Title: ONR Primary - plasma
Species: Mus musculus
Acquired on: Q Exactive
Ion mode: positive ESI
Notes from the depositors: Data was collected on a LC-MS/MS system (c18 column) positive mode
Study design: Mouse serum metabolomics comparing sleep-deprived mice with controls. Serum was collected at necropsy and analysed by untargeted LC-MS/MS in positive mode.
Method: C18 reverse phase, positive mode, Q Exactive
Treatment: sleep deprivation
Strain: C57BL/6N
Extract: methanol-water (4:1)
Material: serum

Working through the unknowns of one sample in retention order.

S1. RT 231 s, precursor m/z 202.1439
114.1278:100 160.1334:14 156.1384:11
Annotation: Likely N-Acetylaminooctanoic acid, CCCCCCC(NC(C)=O)C(=O)O (C10H19NO3, [M+H]+).
Peak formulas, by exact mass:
- 160.1334: C8H18NO2+ loss of C2H2O
- 156.1384: C9H18NO+ loss of CH2O2
- 114.1278: C7H16N+ loss of C3H4O3
Candidates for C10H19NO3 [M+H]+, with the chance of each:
- N-Acetylaminooctanoic acid, CCCCCCC(NC(C)=O)C(=O)O (0.73)
- none of these (0.27)

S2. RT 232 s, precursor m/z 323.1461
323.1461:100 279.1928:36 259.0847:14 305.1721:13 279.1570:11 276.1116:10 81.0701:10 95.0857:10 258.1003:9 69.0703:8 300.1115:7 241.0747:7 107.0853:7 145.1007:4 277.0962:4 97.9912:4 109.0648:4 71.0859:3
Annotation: The ion is C15H24NaO6+. This ion alone may not settle the call.

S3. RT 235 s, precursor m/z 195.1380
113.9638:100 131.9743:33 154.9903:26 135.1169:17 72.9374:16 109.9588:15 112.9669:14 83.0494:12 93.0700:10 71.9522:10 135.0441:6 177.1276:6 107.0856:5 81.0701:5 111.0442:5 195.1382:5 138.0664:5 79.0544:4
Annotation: Ion C12H19O2+, likely [M+H]+ of C12H18O2; structure open. Much of the strong signal is not assigned to this ion.
